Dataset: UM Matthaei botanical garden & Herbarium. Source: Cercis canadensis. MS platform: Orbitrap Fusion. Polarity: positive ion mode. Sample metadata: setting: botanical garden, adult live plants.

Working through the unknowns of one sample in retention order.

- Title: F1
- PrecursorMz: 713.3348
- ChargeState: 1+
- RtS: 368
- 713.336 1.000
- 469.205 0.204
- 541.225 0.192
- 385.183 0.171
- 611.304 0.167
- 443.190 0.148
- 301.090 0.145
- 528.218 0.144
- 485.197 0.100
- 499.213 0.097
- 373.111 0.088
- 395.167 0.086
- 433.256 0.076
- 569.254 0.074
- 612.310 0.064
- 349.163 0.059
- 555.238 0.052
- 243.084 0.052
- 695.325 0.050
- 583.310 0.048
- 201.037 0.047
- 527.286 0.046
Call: C33H54NaO15+; most likely C33H54O15 as [M+Na]+. No structure assigned. Another ion of the same compound would help confirm this.
Peak assignments: 713.336 C33H54NaO15+ (precursor); 611.304 C29H48NaO12+; 583.310 C28H48NaO11+; 528.218 C23H37NaO12+•; 469.205 C21H34NaO10+; 443.190 C19H32NaO10+; 349.163 C17H26NaO6+; 301.090 C11H18NaO8+; 243.084 C9H16NaO6+; 201.037 C6H10NaO6+

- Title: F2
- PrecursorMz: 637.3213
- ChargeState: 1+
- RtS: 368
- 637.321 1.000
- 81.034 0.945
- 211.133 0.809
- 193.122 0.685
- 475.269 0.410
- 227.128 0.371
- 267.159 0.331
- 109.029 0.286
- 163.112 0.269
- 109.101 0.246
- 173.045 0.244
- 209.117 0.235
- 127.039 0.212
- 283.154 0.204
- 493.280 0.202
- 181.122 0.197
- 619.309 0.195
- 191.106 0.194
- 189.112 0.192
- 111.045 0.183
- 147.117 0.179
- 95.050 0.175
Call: Tentative composition C33H49O12+. Another ion of the same compound would help confirm this.
Peak assignments: 637.321 C33H49O12+ (precursor); 493.280 C27H41O8+; 283.154 C15H23O5+; 267.159 C15H23O4+; 227.128 C12H19O4+; 211.133 C12H19O3+; 209.117 C12H17O3+; 193.122 C12H17O2+; 191.106 C12H15O2+; 189.112 C9H17O4+; 173.045 C7H9O5+; 163.112 C11H15O+; 147.117 C11H15+; 127.039 C6H7O3+; 111.045 C6H7O2+; 109.101 C8H13+; 109.029 C6H5O2+; 95.050 C6H7O+; 81.034 C5H5O+

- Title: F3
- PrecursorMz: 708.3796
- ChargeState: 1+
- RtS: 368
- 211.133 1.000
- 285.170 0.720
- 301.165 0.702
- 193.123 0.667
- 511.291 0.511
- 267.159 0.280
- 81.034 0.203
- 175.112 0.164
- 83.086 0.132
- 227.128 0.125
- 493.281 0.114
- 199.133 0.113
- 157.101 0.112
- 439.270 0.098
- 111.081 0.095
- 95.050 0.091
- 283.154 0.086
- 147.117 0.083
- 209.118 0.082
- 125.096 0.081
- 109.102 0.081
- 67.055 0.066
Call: C33H58NO15+; most likely C33H54O15 as [M+NH4]+. No structure assigned.
Peak assignments: 511.291 C27H43O9+; 439.270 C24H39O7+; 301.165 C15H25O6+; 285.170 C15H25O5+; 283.154 C15H23O5+; 267.159 C15H23O4+; 227.128 C12H19O4+; 211.133 C12H19O3+; 209.118 C12H17O3+; 199.133 C11H19O3+; 193.123 C12H17O2+; 175.112 C12H15O+; 157.101 C12H13+; 147.117 C11H15+; 125.096 C8H13O+; 111.081 C7H11O+; 109.102 C8H13+; 95.050 C6H7O+; 83.086 C6H11+; 81.034 C5H5O+; 67.055 C5H7+

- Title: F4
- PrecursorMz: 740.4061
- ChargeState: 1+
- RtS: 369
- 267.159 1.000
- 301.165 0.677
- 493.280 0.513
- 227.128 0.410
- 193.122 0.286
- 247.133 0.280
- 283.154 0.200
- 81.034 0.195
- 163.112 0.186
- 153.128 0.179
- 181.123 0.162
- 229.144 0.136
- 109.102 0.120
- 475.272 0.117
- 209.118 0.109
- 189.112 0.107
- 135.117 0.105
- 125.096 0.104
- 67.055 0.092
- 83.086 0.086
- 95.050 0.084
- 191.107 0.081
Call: Tentative composition C34H62NO16+.
Peak assignments: 301.165 C15H25O6+; 267.159 C15H23O4+; 247.133 C15H19O3+; 229.144 C12H21O4+; 227.128 C12H19O4+; 209.118 C12H17O3+; 193.122 C12H17O2+; 191.107 C12H15O2+; 189.112 C9H17O4+; 181.123 C11H17O2+; 163.112 C11H15O+; 153.128 C10H17O+; 135.117 C10H15+; 125.096 C8H13O+; 109.102 C8H13+; 95.050 C6H7O+; 83.086 C6H11+; 81.034 C5H5O+; 67.055 C5H7+

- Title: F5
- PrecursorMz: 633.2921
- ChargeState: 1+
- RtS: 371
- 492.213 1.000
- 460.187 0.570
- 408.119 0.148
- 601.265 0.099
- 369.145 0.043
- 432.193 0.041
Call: Tentative composition C34H41N4O8+. Another ion of the same compound would help confirm this.

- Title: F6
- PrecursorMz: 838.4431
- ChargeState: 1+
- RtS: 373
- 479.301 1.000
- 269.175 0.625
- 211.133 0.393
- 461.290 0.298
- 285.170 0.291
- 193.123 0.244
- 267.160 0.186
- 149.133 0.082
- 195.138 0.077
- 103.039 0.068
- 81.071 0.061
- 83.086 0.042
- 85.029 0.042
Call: Tentative composition C39H68NO18+.

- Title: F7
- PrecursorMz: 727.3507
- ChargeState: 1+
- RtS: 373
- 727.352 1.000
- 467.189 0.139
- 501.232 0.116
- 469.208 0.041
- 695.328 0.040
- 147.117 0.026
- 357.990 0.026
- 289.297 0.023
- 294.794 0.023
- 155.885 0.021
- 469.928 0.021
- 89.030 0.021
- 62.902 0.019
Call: Neutral losses: CH4O to 695.328. Small ions: 147.117 C11H15+. Formula: undetermined. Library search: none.

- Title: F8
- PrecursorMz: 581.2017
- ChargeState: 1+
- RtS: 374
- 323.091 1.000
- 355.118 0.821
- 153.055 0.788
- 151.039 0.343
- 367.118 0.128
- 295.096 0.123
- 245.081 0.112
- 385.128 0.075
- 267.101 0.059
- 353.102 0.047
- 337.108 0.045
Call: Tentative composition C31H33O11+.

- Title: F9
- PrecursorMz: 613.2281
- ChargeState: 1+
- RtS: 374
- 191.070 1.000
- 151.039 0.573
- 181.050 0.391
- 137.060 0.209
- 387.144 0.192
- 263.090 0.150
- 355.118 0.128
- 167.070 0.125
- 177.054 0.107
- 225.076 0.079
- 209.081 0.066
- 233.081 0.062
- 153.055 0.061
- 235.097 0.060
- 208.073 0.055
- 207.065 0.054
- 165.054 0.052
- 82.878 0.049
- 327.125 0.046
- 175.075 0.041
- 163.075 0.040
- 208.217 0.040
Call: C32H37O12+; most likely C32H36O12 as [M+H]+. No structure assigned. Likely class: Furanoid lignans.
Peak assignments: 355.118 C20H19O6+; 235.097 C13H15O4+; 233.081 C13H13O4+; 209.081 C11H13O4+; 207.065 C11H11O4+; 191.070 C11H11O3+; 181.050 C9H9O4+; 177.054 C10H9O3+; 175.075 C11H11O2+; 167.070 C9H11O3+; 163.075 C10H11O2+; 153.055 C8H9O3+; 151.039 C8H7O3+; 137.060 C8H9O2+

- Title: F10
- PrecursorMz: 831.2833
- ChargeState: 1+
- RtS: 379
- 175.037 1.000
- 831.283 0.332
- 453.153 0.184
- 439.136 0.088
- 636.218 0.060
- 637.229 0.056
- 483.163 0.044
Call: C42H48NaO16+; most likely C42H48O16 as [M+Na]+. No structure assigned.
Peak assignments: 831.283 C42H48NaO16+ (precursor); 483.163 C24H28NaO9+; 453.153 C23H26NaO8+; 439.136 C31H19O3+; 175.037 C8H8NaO3+
Possible structures for C42H48O16 [M+Na]+ (probability): 0.07 COc1cc(C(=O)C(CO)Oc2c(OC)cc(C3OCC4C(c5cc(OC)c(OC(CO)C(O)c6ccc(O)c(OC)c6)c(OC)c5)OCC34)cc2OC)ccc1O (in silico); 0.03 COc1cc(C(=O)C(CO)Oc2ccc(C(O)C(CO)Oc3c(OC)cc(C4OCC5C(c6cc(OC)c(O)c(OC)c6)OCC45)cc3OC)cc2OC)ccc1O (in silico); 0.03 COc1cc(C(=O)C(CO)Oc2c(OC)cc(C3OCC4C(c5cc(OC)c(OC(CO)C(O)c6cccc(O)c6OC)c(OC)c5)OCC34)cc2OC)ccc1O (in silico); 0.87 something else

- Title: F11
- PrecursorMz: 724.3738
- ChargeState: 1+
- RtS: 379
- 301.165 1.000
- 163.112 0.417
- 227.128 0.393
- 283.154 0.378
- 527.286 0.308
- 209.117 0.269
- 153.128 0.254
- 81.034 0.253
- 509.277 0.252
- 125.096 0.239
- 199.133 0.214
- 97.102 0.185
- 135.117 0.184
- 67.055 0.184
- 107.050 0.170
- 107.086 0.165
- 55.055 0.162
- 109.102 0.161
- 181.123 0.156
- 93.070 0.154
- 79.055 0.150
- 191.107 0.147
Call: C33H58NO16+; most likely C33H54O16 as [M+NH4]+. No structure assigned.
Peak assignments: 527.286 C27H43O10+; 301.165 C15H25O6+; 227.128 C12H19O4+; 209.117 C12H17O3+; 199.133 C11H19O3+; 191.107 C12H15O2+; 181.123 C11H17O2+; 163.112 C11H15O+; 153.128 C10H17O+; 135.117 C10H15+; 125.096 C8H13O+; 109.102 C8H13+; 107.086 C8H11+; 107.050 C7H7O+; 97.102 C7H13+; 93.070 C7H9+; 81.034 C5H5O+; 79.055 C6H7+; 67.055 C5H7+; 55.055 C4H7+

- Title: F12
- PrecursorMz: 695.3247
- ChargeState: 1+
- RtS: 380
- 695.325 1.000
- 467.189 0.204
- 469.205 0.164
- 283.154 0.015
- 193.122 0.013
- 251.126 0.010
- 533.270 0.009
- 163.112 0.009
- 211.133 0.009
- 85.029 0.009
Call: Tentative composition C33H52NaO14+.
Peak assignments: 695.325 C33H52NaO14+ (precursor); 469.205 C21H34NaO10+; 467.189 C21H32NaO10+; 251.126 C12H20NaO4+; 211.133 C12H19O3+; 193.122 C12H17O2+; 163.112 C11H15O+; 85.029 C4H5O2+

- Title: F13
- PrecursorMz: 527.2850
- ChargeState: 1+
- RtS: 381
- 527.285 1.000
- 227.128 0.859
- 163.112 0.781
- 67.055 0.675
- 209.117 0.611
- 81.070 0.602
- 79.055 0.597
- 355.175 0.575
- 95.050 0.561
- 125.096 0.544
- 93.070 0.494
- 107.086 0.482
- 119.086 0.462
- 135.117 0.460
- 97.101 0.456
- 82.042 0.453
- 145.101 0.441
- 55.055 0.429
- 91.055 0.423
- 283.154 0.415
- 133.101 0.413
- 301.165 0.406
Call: Tentative composition C27H43O10+.
Peak assignments: 527.285 C27H43O10+ (precursor); 301.165 C15H25O6+; 227.128 C12H19O4+; 209.117 C12H17O3+; 163.112 C11H15O+; 145.101 C11H13+; 135.117 C10H15+; 133.101 C10H13+; 125.096 C8H13O+; 119.086 C9H11+; 107.086 C8H11+; 97.101 C7H13+; 95.050 C6H7O+; 93.070 C7H9+; 91.055 C7H7+; 81.070 C6H9+; 79.055 C6H7+; 67.055 C5H7+; 55.055 C4H7+
Possible structures for C27H42O10 [M+H]+ (probability): 0.12 CC12CC(=O)C3C(CCC4CC(OC5OC(C(=O)O)C(O)C(O)C5O)CCC43C)C1CCC2C(O)CO; 0.88 something else

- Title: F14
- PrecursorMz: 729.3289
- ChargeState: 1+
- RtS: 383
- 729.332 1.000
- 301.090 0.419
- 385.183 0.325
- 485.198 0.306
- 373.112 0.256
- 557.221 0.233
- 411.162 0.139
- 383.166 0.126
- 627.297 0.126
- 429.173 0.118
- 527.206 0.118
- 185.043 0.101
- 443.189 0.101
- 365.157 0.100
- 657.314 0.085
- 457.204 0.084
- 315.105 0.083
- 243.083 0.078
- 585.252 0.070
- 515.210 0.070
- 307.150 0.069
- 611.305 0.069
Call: Tentative composition C33H54NaO16+. Another ion of the same compound would help confirm this.

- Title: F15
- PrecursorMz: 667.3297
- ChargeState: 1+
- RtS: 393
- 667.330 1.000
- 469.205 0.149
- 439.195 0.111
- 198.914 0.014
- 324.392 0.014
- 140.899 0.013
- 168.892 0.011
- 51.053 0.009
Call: Tentative composition C32H52NaO13+.
Peak assignments: 667.330 C32H52NaO13+ (precursor); 469.205 C21H34NaO10+; 439.195 C20H32NaO9+

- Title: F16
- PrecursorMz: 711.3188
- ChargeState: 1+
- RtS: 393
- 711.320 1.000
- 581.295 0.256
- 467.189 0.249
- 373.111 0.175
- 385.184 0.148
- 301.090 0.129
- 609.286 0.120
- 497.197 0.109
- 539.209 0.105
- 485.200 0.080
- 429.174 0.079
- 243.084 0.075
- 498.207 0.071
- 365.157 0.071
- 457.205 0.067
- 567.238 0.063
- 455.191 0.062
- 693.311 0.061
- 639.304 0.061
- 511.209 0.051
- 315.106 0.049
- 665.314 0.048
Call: C33H52NaO15+; most likely C33H52O15 as [M+Na]+. No structure assigned. Another ion of the same compound would help confirm this.
Peak assignments: 711.320 C33H52NaO15+ (precursor); 693.311 C33H50NaO14+; 639.304 C32H47O13+; 581.295 C28H46NaO11+; 485.200 C21H34NaO11+; 457.205 C20H34NaO10+; 455.191 C20H32NaO10+; 429.174 C18H30NaO10+; 385.184 C17H30NaO8+; 373.111 C14H22NaO10+; 315.106 C12H20NaO8+; 301.090 C11H18NaO8+; 243.084 C9H16NaO6+

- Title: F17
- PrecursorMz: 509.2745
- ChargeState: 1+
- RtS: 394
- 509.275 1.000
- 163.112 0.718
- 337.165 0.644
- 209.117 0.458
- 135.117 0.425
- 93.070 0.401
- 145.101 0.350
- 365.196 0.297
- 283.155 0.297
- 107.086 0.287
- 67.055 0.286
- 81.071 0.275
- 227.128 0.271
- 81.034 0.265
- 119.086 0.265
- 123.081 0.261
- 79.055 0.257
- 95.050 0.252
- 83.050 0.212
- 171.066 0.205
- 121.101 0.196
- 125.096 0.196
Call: Tentative composition C27H41O9+.
Peak assignments: 509.275 C27H41O9+ (precursor); 283.155 C15H23O5+; 227.128 C12H19O4+; 209.117 C12H17O3+; 171.066 C8H11O4+; 163.112 C11H15O+; 145.101 C11H13+; 135.117 C10H15+; 125.096 C8H13O+; 123.081 C8H11O+; 121.101 C9H13+; 119.086 C9H11+; 107.086 C8H11+; 95.050 C6H7O+; 93.070 C7H9+; 83.050 C5H7O+; 81.071 C6H9+; 81.034 C5H5O+; 79.055 C6H7+; 67.055 C5H7+

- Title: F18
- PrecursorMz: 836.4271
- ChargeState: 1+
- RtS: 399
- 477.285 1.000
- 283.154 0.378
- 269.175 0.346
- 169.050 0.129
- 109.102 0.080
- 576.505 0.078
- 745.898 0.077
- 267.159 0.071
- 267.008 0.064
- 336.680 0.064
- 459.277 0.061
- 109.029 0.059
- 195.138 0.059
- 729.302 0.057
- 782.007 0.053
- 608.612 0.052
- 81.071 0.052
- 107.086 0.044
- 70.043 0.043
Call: Small ions: 109.102 C8H13+, 109.029 C6H5O2+. Formula: undetermined. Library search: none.

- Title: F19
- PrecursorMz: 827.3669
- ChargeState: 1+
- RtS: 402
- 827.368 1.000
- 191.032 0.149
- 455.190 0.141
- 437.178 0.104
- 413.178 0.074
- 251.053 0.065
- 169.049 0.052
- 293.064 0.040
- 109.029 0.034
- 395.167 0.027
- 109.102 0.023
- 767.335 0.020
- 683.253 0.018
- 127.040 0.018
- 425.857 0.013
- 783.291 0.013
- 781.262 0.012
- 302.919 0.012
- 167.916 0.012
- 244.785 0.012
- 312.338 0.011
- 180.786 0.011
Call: C38H60NaO18+; most likely C38H60O18 as [M+Na]+. No structure assigned.
Peak assignments: 827.368 C38H60NaO18+ (precursor); 683.253 C30H44NaO16+; 455.190 C20H32NaO10+; 395.167 C27H23O3+; 293.064 C12H14NaO7+; 251.053 C10H12NaO6+; 191.032 C8H8NaO4+; 169.049 C8H9O4+; 127.040 C6H7O3+; 109.102 C8H13+; 109.029 C6H5O2+

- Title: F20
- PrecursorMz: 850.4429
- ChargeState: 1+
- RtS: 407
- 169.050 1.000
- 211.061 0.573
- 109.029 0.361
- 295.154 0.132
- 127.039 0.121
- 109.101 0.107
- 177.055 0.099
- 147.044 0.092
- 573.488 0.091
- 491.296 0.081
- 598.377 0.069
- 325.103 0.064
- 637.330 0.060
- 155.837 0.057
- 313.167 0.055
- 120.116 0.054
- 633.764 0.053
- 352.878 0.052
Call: C40H68NO18+; most likely C40H64O18 as [M+NH4]+. No structure assigned.
Peak assignments: 637.330 C26H53O17+; 313.167 C16H25O6+; 295.154 C16H23O5+; 211.061 C10H11O5+; 177.055 C10H9O3+; 169.050 C8H9O4+; 147.044 C9H7O2+; 127.039 C6H7O3+; 109.101 C8H13+; 109.029 C6H5O2+

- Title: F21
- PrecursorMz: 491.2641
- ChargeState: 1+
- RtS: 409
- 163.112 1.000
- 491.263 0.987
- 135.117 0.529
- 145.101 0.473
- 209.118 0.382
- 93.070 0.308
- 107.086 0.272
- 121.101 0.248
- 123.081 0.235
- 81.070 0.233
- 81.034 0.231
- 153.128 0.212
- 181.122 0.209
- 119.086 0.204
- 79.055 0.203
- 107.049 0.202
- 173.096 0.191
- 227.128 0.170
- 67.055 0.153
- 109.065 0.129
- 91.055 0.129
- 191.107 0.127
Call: Tentative composition C27H39O8+. A better scan would help confirm this.
Peak assignments: 491.263 C27H39O8+ (precursor); 227.128 C12H19O4+; 209.118 C12H17O3+; 191.107 C12H15O2+; 181.122 C11H17O2+; 173.096 C12H13O+; 163.112 C11H15O+; 153.128 C10H17O+; 145.101 C11H13+; 135.117 C10H15+; 123.081 C8H11O+; 121.101 C9H13+; 119.086 C9H11+; 109.065 C7H9O+; 107.086 C8H11+; 107.049 C7H7O+; 93.070 C7H9+; 91.055 C7H7+; 81.070 C6H9+; 81.034 C5H5O+; 79.055 C6H7+; 67.055 C5H7+

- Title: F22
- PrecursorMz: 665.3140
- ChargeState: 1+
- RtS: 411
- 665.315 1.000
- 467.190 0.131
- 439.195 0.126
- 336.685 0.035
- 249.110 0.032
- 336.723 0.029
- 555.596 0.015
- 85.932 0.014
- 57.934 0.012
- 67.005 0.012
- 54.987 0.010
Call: [M+Na]+ of C32H50O13; a weak lead is Steviolbioside, C=C1CC23CCC4C(C)(C(=O)O)CCCC4(C)C2CCC1(OC1OC(CO)C(O)C(O)C1OC1OC(CO)C(O)C(O)C1O)C3 or something close to it.
Peak assignments: 665.315 C32H50NaO13+ (precursor); 467.190 C21H32NaO10+; 439.195 C20H32NaO9+; 249.110 C12H18NaO4+
Possible structures for C32H50O13 [M+Na]+ (probability): 0.53 Steviolbioside, C=C1CC23CCC4C(C)(C(=O)O)CCCC4(C)C2CCC1(OC1OC(CO)C(O)C(O)C1OC1OC(CO)C(O)C(O)C1O)C3; 0.47 something else
